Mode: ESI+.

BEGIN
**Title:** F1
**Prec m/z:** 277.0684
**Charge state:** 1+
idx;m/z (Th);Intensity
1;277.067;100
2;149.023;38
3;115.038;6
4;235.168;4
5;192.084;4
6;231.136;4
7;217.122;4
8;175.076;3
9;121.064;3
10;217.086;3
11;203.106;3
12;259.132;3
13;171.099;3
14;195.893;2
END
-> C12H14NaO6+; most likely C12H14O6 as [M+Na]+. No structure assigned. Another ion of the same compound would help confirm this. Eluted at 6.9 min.

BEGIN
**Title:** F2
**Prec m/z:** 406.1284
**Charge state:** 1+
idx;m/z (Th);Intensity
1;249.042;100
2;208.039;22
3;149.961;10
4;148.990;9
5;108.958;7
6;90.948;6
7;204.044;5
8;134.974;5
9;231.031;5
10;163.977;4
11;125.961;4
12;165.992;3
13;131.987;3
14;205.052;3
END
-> Reads as iron adduct ion (FeC16H30O8+). Eluted at 7.3 min.

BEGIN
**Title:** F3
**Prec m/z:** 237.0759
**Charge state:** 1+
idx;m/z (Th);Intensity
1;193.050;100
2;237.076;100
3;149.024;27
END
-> Assigned ions: 193.050 C10H9O4+, 149.024 C8H5O3+. Ion formula C12H13O5+; adduct and structure open. Eluted at 7.4 min.
Ranked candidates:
  Bis(2-Hydroxyethyl) terephthalate, O=C(OCCO)c1ccc(C(=O)OCCO)cc1 as [M+H-H2O]+: 25%
  O=C1OCCOCCOC(=O)c2ccccc21 as [M+H]+: 8%
  O=C1OCCOCCOC(=O)c2cccc1c2 as [M+H]+: 7%
  O=C1OCCOCCOC(=O)c2ccc1cc2 as [M+H]+: 7%
  other: 53%

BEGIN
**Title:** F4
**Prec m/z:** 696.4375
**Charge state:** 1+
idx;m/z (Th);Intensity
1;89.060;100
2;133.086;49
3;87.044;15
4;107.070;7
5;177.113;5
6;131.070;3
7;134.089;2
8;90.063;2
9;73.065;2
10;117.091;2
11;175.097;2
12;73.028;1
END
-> Peaks explained: 177.113 C8H17O4+, 133.086 C6H13O3+, 107.070 C4H11O3+, 89.060 C4H9O2+, 87.044 C4H7O2+. [M+NH4]+ of C30H62O16, probably HO-PEG15-OH, OCCOCCOCCOCCOCCOCCOCCOCCOCCOCCOCCOCCOCCOCCOCCO. Class: Organooxygen compounds. Eluted at 7.7 min.
Ranked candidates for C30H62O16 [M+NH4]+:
  HO-PEG15-OH, OCCOCCOCCOCCOCCOCCOCCOCCOCCOCCOCCOCCOCCOCCOCCO: 89%
  other: 11%

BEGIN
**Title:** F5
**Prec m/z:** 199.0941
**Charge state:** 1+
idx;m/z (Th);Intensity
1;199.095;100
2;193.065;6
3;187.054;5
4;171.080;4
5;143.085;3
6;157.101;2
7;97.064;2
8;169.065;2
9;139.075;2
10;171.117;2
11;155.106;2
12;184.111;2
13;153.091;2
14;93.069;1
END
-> Ion formula C8H16NaO4+; adduct and structure open. Another ion of the same compound would help confirm this. Eluted at 7.4 min.

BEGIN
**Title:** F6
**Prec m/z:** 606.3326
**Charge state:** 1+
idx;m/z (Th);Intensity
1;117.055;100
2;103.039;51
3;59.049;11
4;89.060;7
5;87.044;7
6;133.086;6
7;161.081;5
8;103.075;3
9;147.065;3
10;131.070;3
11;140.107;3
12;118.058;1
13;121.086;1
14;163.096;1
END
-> Assigned ions: 117.055 C5H9O3+, 103.039 C4H7O3+. [M+NH4]+ of C25H48O15, probably COC(=O)COCCOCCOCCOCCOCCOCCOCCOCCOCCOCCOCC(=O)O. Class: Carboxylic acids and derivatives. Eluted at 8.2 min.
Ranked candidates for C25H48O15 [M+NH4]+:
  COC(=O)COCCOCCOCCOCCOCCOCCOCCOCCOCCOCCOCC(=O)O: 71%
  other: 29%

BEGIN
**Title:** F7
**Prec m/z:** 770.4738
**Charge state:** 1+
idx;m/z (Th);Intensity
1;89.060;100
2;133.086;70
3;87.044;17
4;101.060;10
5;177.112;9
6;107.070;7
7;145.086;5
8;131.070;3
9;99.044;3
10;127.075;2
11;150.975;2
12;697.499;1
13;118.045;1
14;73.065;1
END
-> Peaks explained: 133.086 C6H13O3+, 101.060 C5H9O2+, 89.060 C4H9O2+, 87.044 C4H7O2+. C33H72NO18+; most likely C33H68O18 as [M+NH4]+. No structure assigned. Eluted at 7.6 min.
Ranked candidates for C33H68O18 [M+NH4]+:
  OCCOCCOCCOCCOCCOCC(COCCOCCOCCOCCOCCO)OCCOCCOCCOCCOCCO: 13%
  other: 87%

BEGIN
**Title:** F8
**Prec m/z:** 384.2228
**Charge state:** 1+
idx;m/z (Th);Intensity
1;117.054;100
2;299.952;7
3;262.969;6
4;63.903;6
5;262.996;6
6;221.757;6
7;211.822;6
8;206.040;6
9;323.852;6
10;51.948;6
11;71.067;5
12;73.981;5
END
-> C16H34NO9+; most likely C16H30O9 as [M+NH4]+. No structure assigned. This scan alone may not settle the call. Eluted at 7.0 min.
Ranked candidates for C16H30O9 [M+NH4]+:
  CCOC(=O)CCOCCOCCOCCOCCOCC(=O)OC: 10%
  other: 90%

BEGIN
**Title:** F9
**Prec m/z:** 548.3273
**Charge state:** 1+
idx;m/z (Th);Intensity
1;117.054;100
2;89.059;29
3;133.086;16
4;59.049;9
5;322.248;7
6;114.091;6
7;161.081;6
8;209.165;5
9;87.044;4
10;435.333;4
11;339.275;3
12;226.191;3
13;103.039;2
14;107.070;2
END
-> Main product ions: 161.081 C7H13O4+, 133.086 C6H13O3+, 117.054 C5H9O3+, 89.059 C4H9O2+, 87.044 C4H7O2+, 59.049 C3H7O+. Tentatively COC(=O)COCCOCCOCCOCCOCCOCCOCCOCCOCCOCCO or a related isomer (C23H46O13, [M+NH4]+). Eluted at 7.7 min.
Ranked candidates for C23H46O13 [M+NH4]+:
  COC(=O)COCCOCCOCCOCCOCCOCCOCCOCCOCCOCCO: 38%
  O=C(O)CCOCCOCCOCCOCCOCCOCCOCCOCCOCCOCCO: 5%
  other: 57%

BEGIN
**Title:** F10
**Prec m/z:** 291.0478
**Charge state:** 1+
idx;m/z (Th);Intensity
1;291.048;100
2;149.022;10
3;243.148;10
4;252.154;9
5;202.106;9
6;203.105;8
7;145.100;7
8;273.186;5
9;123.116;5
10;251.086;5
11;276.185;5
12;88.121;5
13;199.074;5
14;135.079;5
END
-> Ion formula C12H12NaO7+; adduct and structure open. Another ion of the same compound would help confirm this. Eluted at 7.2 min.

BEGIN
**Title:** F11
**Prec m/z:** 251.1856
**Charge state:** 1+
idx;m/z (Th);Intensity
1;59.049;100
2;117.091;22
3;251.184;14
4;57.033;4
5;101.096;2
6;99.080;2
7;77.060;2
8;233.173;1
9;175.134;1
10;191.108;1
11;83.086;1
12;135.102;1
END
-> [M+H]+ of C12H26O5; best candidate, uncertain: Tetrapropylene glycol, CC(O)COC(C)COC(C)COC(C)CO. Class: Organooxygen compounds. Eluted at 6.6 min.
Ranked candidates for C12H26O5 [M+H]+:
  Tetrapropylene glycol, CC(O)COC(C)COC(C)COC(C)CO: 53%
  CC(O)COCC(C)OC(C)COCC(C)O: 7%
  1-[2-[2-(2-hydroxypropoxy)propoxy]propoxy]propan-2-ol, CC(O)COCC(C)OCC(C)OCC(C)O: 6%
  3-[3-[3-(3-hydroxypropoxy)propoxy]propoxy]propan-1-ol, OCCCOCCCOCCCOCCCO: 4%
  other: 30%

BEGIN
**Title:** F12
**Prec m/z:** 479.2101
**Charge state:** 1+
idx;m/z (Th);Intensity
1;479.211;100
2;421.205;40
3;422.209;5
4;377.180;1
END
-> [M+Na]+ of C19H36O12; best candidate, uncertain: COC(=O)COCCOCCOCCOCCOCCOCCOCCOCC(=O)O. Eluted at 7.1 min.
Ranked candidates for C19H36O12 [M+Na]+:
  COC(=O)COCCOCCOCCOCCOCCOCCOCCOCC(=O)O: 66%
  other: 34%

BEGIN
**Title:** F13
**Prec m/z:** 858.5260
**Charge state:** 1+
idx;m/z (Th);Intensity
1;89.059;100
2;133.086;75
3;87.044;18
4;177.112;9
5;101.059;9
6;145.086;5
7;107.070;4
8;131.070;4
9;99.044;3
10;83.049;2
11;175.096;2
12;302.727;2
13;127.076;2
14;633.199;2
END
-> Main product ions: 177.112 C8H17O4+, 145.086 C7H13O3+, 133.086 C6H13O3+, 101.059 C5H9O2+, 89.059 C4H9O2+, 87.044 C4H7O2+. Ion formula probably C37H80NO20+. Eluted at 8.0 min.

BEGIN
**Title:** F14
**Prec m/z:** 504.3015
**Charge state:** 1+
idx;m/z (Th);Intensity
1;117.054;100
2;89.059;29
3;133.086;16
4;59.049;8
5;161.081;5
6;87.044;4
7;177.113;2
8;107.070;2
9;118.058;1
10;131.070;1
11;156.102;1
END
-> Fragment formulas: 117.054 C5H9O3+, 89.059 C4H9O2+. [M+NH4]+ of C21H42O12, probably COC(=O)COCCOCCOCCOCCOCCOCCOCCOCCOCCO. Eluted at 7.3 min.
Ranked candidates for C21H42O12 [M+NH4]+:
  COC(=O)COCCOCCOCCOCCOCCOCCOCCOCCOCCO: 79%
  other: 21%

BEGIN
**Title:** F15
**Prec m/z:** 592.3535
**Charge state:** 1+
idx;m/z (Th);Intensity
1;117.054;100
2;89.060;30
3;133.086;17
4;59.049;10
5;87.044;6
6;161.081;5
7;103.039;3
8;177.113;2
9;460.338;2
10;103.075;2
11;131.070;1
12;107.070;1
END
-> Fragment formulas: 161.081 C7H13O4+, 133.086 C6H13O3+, 117.054 C5H9O3+, 89.060 C4H9O2+, 87.044 C4H7O2+, 59.049 C3H7O+. [M+NH4]+ of C25H50O14, probably COC(=O)COCCOCCOCCOCCOCCOCCOCCOCCOCCOCCOCCO. Eluted at 8.0 min.
Ranked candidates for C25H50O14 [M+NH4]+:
  COC(=O)COCCOCCOCCOCCOCCOCCOCCOCCOCCOCCOCCO: 73%
  other: 27%

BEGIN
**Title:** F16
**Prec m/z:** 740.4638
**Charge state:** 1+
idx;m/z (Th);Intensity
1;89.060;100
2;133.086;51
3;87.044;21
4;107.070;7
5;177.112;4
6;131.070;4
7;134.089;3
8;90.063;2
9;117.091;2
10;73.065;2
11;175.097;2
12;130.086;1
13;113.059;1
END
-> [M+NH4]+ of C32H66O17, probably HO-PEG16-OH, OCCOCCOCCOCCOCCOCCOCCOCCOCCOCCOCCOCCOCCOCCOCCOCCO. Class: Organooxygen compounds. Eluted at 8.0 min.
Ranked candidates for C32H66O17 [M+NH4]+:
  HO-PEG16-OH, OCCOCCOCCOCCOCCOCCOCCOCCOCCOCCOCCOCCOCCOCCOCCOCCO: 84%
  other: 16%

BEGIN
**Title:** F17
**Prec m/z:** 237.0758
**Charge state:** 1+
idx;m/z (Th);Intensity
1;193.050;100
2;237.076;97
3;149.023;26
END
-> Assigned ions: 193.050 C10H9O4+, 149.023 C8H5O3+. Ion formula C12H13O5+; adduct and structure open. Eluted at 7.4 min.
Ranked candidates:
  Bis(2-Hydroxyethyl) terephthalate, O=C(OCCO)c1ccc(C(=O)OCCO)cc1 as [M+H-H2O]+: 12%
  O=C1OCCOCCOC(=O)c2cccc1c2 as [M+H]+: 9%
  O=C1OCCOCCOC(=O)c2ccccc21 as [M+H]+: 7%
  O=C1OCCOCCOC(=O)c2ccc1cc2 as [M+H]+: 7%
  other: 65%

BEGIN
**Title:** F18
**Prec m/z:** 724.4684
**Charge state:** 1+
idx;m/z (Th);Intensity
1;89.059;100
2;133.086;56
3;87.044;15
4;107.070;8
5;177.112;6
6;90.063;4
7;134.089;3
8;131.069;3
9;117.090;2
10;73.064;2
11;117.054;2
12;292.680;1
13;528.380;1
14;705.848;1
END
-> Ion formula probably C32H70NO16+. Eluted at 7.8 min.
Ranked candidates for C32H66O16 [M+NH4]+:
  OCCOCCOCCOCCOCCOCCOCCOCCCCOCCOCCOCCOCCOCCOCCOCCO (in silico): 11%
  CCOCCOCCOCCOCCOCCOCCOCCOCCOCCOCCOCCOCCOCCOCCOCCO: 4%
  other: 85%

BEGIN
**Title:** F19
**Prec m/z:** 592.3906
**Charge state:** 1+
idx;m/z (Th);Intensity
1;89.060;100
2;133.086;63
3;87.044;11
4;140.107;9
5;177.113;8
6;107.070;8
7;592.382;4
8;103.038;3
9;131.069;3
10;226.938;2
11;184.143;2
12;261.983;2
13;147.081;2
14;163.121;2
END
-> Peaks explained: 177.113 C8H17O4+, 133.086 C6H13O3+, 107.070 C4H11O3+, 89.060 C4H9O2+, 87.044 C4H7O2+. C26H58NO13+; most likely C26H54O13 as [M+NH4]+. No structure assigned. Eluted at 6.9 min.
Ranked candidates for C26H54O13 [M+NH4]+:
  CCOCCOCCOCCOCCOCCOCCOCCOCCOCCOCCOCCOCCO: 43%
  OCCOCCOCCOCCOCCOCCCCOCCOCCOCCOCCOCCOCCO: 5%
  other: 52%

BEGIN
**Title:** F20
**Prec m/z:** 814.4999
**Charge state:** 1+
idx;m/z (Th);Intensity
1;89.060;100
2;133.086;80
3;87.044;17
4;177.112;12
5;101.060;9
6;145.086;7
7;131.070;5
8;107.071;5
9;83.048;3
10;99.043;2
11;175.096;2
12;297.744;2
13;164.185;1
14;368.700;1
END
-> Fragment formulas: 133.086 C6H13O3+, 89.060 C4H9O2+, 87.044 C4H7O2+. C35H76NO19+; most likely C35H72O19 as [M+NH4]+. No structure assigned. Eluted at 7.8 min.
Ranked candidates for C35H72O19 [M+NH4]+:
  OCCOCCOCCOCCOCCOCCOCCOCCOCCOCCOCCOCCOCCOCCOCCOCCOCC(O)CO (in silico): 8%
  OCCOCCOCCOCCOCC(COCCOCCOCCO)(COCCOCCOCCOCCO)COCCOCCOCCOCCO: 5%
  other: 87%

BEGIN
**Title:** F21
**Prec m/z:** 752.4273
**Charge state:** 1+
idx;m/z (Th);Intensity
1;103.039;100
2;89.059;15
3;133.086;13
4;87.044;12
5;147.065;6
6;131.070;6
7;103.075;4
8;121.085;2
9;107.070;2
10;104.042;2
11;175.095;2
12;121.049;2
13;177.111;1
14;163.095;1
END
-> Main product ions: 103.039 C4H7O3+, 89.059 C4H9O2+. Ion formula probably C32H66NO18+. Class: Carboxylic acids and derivatives. Eluted at 8.1 min.
Ranked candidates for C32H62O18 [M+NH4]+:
  COC(=O)CCOCCOCCOCCOCCOCCOCCOCCOCCOCCOCCOCCOCCOCCOCC(=O)O (in silico): 7%
  COC(=O)COCCOCCOCCOCCOCCOCCOCCOCCOCCOCCOCCOCCOCCOCC(=O)OC: 5%
  CC(=O)OCCOCCOCCOCCOCCOCCOCCOCCOCCOCCOCCOCCOCCOCCOCC(=O)O (in silico): 4%
  other: 84%

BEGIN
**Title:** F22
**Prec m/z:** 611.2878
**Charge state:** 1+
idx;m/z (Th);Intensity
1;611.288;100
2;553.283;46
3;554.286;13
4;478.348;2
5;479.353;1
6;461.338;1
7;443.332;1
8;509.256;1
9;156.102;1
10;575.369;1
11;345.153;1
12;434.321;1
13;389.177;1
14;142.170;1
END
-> [M+Na]+ of C25H48O15; best candidate, uncertain: COC(=O)COCCOCCOCCOCCOCCOCCOCCOCCOCCOCCOCC(=O)O. Class: Carboxylic acids and derivatives. Another ion of the same compound would help confirm this. Eluted at 8.3 min.

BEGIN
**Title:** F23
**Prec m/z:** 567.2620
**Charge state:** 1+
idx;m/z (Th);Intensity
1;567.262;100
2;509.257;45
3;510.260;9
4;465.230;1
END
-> [M+Na]+ of C23H44O14; best candidate, uncertain: COC(=O)COCCOCCOCCOCCOCCOCCOCCOCCOCCOCC(=O)O. Eluted at 7.9 min.
Ranked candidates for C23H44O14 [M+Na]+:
  COC(=O)COCCOCCOCCOCCOCCOCCOCCOCCOCCOCC(=O)O: 51%
  other: 49%

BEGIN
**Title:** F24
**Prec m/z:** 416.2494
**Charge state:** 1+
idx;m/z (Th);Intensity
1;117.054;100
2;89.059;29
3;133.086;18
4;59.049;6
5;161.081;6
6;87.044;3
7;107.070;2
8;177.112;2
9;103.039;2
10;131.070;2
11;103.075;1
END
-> Fragments: 117.054 C5H9O3+, 89.059 C4H9O2+. [M+NH4]+ of C17H34O10, probably COC(=O)COCCOCCOCCOCCOCCOCCOCCO. Class: Carboxylic acids and derivatives. Eluted at 6.5 min.
Ranked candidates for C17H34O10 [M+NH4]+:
  COC(=O)COCCOCCOCCOCCOCCOCCOCCO: 70%
  O=C(O)CCOCCOCCOCCOCCOCCOCCOCCO: 4%
  other: 26%

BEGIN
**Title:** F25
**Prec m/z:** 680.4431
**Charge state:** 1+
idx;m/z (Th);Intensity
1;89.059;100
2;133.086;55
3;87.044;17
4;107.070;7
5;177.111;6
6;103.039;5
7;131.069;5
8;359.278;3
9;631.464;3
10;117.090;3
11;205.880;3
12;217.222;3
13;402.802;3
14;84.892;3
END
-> Assigned ions: 133.086 C6H13O3+, 107.070 C4H11O3+, 89.059 C4H9O2+, 87.044 C4H7O2+. Tentatively OCCOCCOCCOCCOCCOCCOCCCCOCCOCCOCCOCCOCCOCCOCCO or a related isomer (C30H62O15, [M+NH4]+). Class: Organooxygen compounds. Eluted at 7.4 min.
Ranked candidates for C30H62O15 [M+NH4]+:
  CCOCCOCCOCCOCCOCCOCCOCCOCCOCCOCCOCCOCCOCCOCCO: 30%
  OCCOCCOCCOCCOCCOCCOCCCCOCCOCCOCCOCCOCCOCCOCCO: 17%
  other: 53%

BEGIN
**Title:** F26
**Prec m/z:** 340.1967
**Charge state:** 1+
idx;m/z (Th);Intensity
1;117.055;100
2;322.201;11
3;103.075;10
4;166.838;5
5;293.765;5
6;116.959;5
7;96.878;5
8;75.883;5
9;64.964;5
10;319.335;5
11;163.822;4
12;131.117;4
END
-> By mass alone: 117.055 C5H9O3+, 103.075 C5H11O2+. Ranked ion formulas (unconfirmed): C14H30NO8+, score 0.17. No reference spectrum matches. Eluted at 6.3 min.

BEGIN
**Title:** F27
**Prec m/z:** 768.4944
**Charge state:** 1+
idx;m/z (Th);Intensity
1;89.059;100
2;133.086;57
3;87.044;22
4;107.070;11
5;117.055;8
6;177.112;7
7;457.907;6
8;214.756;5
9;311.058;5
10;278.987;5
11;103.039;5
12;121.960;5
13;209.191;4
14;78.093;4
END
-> Peaks explained: 133.086 C6H13O3+, 107.070 C4H11O3+, 89.059 C4H9O2+, 87.044 C4H7O2+. C34H74NO17+; most likely C34H70O17 as [M+NH4]+. No structure assigned. Class: Organooxygen compounds. Eluted at 8.1 min.
Ranked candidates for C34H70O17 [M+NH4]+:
  CCOCCOCCOCCOCCOCCOCCOCCOCCOCCOCCOCCOCCOCCOCCOCCOCCO (in silico): 14%
  other: 86%

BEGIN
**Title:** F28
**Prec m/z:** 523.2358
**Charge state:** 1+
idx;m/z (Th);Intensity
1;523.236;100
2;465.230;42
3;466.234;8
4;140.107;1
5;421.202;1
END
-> Ion formula probably C21H40NaO13+. Eluted at 7.5 min.
Ranked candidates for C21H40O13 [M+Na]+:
  COC(=O)COCCOCCOCCOCCOCCOCCOCCOCCOCC(=O)O: 46%
  other: 54%

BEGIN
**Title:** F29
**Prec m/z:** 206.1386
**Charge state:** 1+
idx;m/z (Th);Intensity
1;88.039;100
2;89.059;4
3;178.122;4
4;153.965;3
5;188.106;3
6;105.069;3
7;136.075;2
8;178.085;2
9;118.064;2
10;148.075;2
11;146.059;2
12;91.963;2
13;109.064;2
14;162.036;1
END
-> C9H20NO4+; most likely C9H19NO4 as [M+H]+. No structure assigned. Class: Carboxylic acids and derivatives. Eluted at 7.6 min.

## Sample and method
Source given for the study: environmental samples
MS platform: Q Exactive
Preparation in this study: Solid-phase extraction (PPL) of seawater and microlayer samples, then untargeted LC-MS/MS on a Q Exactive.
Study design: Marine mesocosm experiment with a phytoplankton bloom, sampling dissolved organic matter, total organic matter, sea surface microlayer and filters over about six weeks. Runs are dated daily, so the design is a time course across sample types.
Sample metadata: extract: solid-phase extraction (PPL); material: filter; setting: seaspray mesocosm
Title: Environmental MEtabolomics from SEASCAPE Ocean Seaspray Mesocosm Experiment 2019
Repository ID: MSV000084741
